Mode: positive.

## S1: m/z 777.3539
dominant: 777.351 [C36H57O18+ (precursor)]
minor: 149.071, 155.070, 217.107 [C10H17O5+], 219.076
trace: 89.061 [C4H9O2+], 103.076 [C5H11O2+], 107.071 [C4H11O3+], 111.046 [C6H7O2+], 173.081, 175.052, 193.097, 207.115, 233.095 [C17H13O+], 259.112 [C19H15O+], 261.136 [C12H21O6+], 281.118 [C18H17O3+], 339.159 [C21H23O4+], 365.176 [C23H25O4+], 435.178, 467.209, 689.309 [C32H49O16+ loss of C4H8O2]
Annotation?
C36H57O18+; most likely C18H28O9 as [2M+H]+. No structure assigned. Another ion of the same compound would help confirm this. tR 4.3 min.

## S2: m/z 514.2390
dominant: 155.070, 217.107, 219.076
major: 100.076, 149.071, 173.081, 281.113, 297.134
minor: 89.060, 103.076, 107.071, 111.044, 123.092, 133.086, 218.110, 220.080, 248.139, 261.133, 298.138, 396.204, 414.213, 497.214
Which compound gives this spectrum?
Mass differences fit NH3 to 497.214. Small ions: 107.071 C4H11O3+, 89.060 C4H9O2+. Commonly read as 89.060 (polyethylene glycol unit), though other structures fit. Tentative formulas, best first: C27H36N3O5S+ 0.38; C23H36N3O10+ 0.28. tR 4.3 min.

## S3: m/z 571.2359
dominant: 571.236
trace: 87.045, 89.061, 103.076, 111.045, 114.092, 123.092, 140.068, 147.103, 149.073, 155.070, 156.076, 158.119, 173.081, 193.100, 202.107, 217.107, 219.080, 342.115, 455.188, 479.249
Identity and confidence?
Small ions: 158.119 C8H16NO2+, 123.092 C7H11N2+, 89.061 C4H9O2+, 87.045 C4H7O2+. Commonly read as 89.061 (polyethylene glycol unit), though other structures fit. tR 4.3 min.

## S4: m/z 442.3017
dominant: 103.076 [C5H11O2+]
major: 147.101 [C7H15O3+]
minor: 87.045 [C4H7O2+], 89.060 [C4H9O2+], 104.079, 129.093 [C7H13O2+], 133.088 [C6H13O3+], 149.073, 155.072, 184.074, 193.100 [C15H13+], 206.087, 219.076, 228.092, 442.301 [C20H44NO9+ (precursor)]
trace: 85.065 [C5H9O+], 100.076, 111.046 [C6H7O2+], 114.092, 117.091 [C6H13O2+], 158.120, 367.147
Which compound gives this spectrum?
C20H44NO9+; most likely C20H40O9 as [M+NH4]+. No structure assigned. tR 4.4 min.
Possible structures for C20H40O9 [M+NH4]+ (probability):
  44% C=CCOCCOCCOCCOCCOCCOCCOCCOCCOC
  4% COCCOCCOCCOCCOCCOCCOCCC(=O)OC(C)(C)C
  3% C=C(C)OCCOCCOCCOCCOCCOCCOCCOCCOC (in silico)
  49% something else

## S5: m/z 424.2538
dominant: 129.091 [C7H13O2+]
major: 217.107 [C10H17O5+]
minor: 111.044 [C6H7O2+], 130.094, 155.070, 173.081, 191.128 [C9H19O4+], 218.110, 261.133 [C12H21O6+]
trace: 85.065 [C5H9O+], 345.191
Annotation?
C19H38NO9+; most likely C19H34O9 as [M+NH4]+. No structure assigned. tR 4.4 min.

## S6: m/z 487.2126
dominant: 487.215 [C21H36NaO11+ (precursor)]
major: 103.076 [C5H11O2+]
minor: 89.060 [C4H9O2+], 123.092, 129.091 [C7H13O2+], 133.088 [C6H13O3+], 147.102 [C7H15O3+], 149.071, 155.070, 193.100, 206.087, 219.077
trace: 87.046 [C4H7O2+], 99.045 [C5H7O2+], 101.060 [C5H9O2+], 111.044 [C6H7O2+], 114.092, 173.081, 184.074, 209.075, 217.107, 273.103
What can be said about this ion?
C21H36NaO11+; most likely C21H36O11 as [M+Na]+. No structure assigned. Another ion of the same compound would help confirm this. tR 4.4 min.

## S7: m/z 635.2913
dominant: 111.044 [C6H7O2+], 155.070, 173.081
major: 129.055 [C6H9O3+], 217.107 [C10H17O5+], 401.180 [C19H29O9+]
minor: 83.050 [C5H7O+], 101.060 [C5H9O2+], 123.081 [C8H11O+], 147.065 [C6H11O4+], 156.074, 174.084, 185.081 [C9H13O4+], 199.096 [C10H15O4+], 218.110, 229.107 [C11H17O5+], 389.180 [C18H29O9+], 402.184, 433.207 [C20H33O10+], 617.280 [C29H45O14+ loss of H2O], 618.283
trace: 112.048
What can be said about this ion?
C29H47O15+; most likely C29H46O15 as [M+H]+. No structure assigned. tR 4.4 min.

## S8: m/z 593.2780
dominant: 99.045 [C5H7O2+], 155.070
major: 123.092, 173.081, 217.107 [C10H17O5+]
minor: 83.050 [C5H7O+], 101.060 [C5H9O2+], 111.044 [C6H7O2+], 129.055 [C6H9O3+], 149.071, 156.074, 161.081 [C7H13O4+], 261.133 [C12H21O6+], 271.155 [C14H23O5+], 315.144 [C15H23O7+], 389.181 [C18H29O9+], 433.207 [C20H33O10+]
trace: 100.048, 127.076, 297.134 [C15H21O6+], 317.159 [C15H25O7+], 434.210
Annotation?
Ion formula probably C27H45O14+. Another ion of the same compound would help confirm this. tR 4.4 min.

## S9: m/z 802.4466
dominant: 155.070
major: 173.081, 217.107 [C10H17O5+]
minor: 83.051 [C5H7O+], 89.060 [C4H9O2+], 111.044 [C6H7O2+], 129.055 [C6H9O3+], 133.086 [C6H13O3+], 137.060 [C8H9O2+], 156.074, 199.100, 261.133 [C12H21O6+], 389.181 [C18H29O9+], 433.207 [C20H33O10+], 477.232 [C22H37O11+]
trace: 127.076, 158.120, 181.089, 218.111, 521.259 [C24H41O12+], 785.411, 802.457
Which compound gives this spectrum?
Ion formula probably C36H68NO18+. tR 4.4 min.

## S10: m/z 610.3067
dominant: 155.070
major: 99.045 [C5H7O2+], 101.060 [C5H9O2+], 173.081, 217.107 [C10H17O5+], 433.207 [C20H33O10+]
minor: 111.044 [C6H7O2+], 123.092, 156.074, 158.118 [C8H16NO2+], 161.081 [C7H13O4+], 261.133 [C12H21O6+], 315.144 [C15H23O7+], 317.159 [C15H25O7+], 389.181 [C18H29O9+], 434.210
trace: 83.050 [C5H7O+], 89.060 [C4H9O2+], 113.060 [C6H9O2+], 129.055 [C6H9O3+], 149.071, 199.097 [C10H15O4+]
Annotation?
C27H48NO14+; most likely C27H44O14 as [M+NH4]+. No structure assigned. tR 4.4 min.

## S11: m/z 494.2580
dominant: 155.070
major: 114.092, 173.081, 217.107 [C10H17O5+], 433.207 [C20H33O10+ loss of C2H7NO]
minor: 83.050 [C5H7O+], 111.044 [C6H7O2+], 123.092, 129.055 [C6H9O3+], 149.071, 156.074, 199.097 [C10H15O4+], 215.118, 233.128, 261.133 [C12H21O6+], 389.180 [C18H29O9+], 434.210, 477.233 [C22H37O11+ loss of NH3]
trace: 89.060 [C4H9O2+], 103.076, 219.174 [C15H23O+], 478.237
What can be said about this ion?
Ion formula probably C22H40NO11+. tR 4.4 min.

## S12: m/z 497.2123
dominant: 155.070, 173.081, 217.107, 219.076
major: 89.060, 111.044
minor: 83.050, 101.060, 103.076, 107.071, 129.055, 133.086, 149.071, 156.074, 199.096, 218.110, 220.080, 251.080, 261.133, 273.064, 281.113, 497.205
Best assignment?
Probably not a sample metabolite as such: magnesium adduct ion, MgC17H37N4O9S+. tR 4.4 min.

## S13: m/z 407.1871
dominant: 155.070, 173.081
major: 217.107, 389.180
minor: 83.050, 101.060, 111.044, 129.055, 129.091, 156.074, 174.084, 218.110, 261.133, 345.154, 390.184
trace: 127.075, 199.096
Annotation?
Unknown. tR 4.4 min.

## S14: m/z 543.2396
dominant: 543.241 [C24H40NaO12+ (precursor)]
minor: 89.060 [C4H9O2+], 103.076 [C5H11O2+], 133.086 [C6H13O3+], 147.102 [C7H15O3+]
trace: 83.050 [C5H7O+], 87.045 [C4H7O2+], 107.071 [C4H11O3+], 111.044 [C6H7O2+], 114.092, 123.093, 149.071, 155.072, 158.117, 173.081, 177.112 [C8H17O4+], 193.100, 217.107, 219.076, 283.120 [C14H19O6+], 399.162 [C17H28NaO9+], 499.215
Best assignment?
C24H40NaO12+; most likely C24H40O12 as [M+Na]+. No structure assigned. Another ion of the same compound would help confirm this. tR 4.5 min.

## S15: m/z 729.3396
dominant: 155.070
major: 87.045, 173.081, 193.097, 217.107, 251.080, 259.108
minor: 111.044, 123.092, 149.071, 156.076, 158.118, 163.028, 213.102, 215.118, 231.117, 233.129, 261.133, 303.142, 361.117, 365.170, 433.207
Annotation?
Small ions: 87.045 C4H7O2+. Tentative formulas, best first: C41H49N2O10+ 0.28. tR 4.5 min.

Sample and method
Sample origin: Homo sapiens
Mass spectrometer: Q Exactive
Study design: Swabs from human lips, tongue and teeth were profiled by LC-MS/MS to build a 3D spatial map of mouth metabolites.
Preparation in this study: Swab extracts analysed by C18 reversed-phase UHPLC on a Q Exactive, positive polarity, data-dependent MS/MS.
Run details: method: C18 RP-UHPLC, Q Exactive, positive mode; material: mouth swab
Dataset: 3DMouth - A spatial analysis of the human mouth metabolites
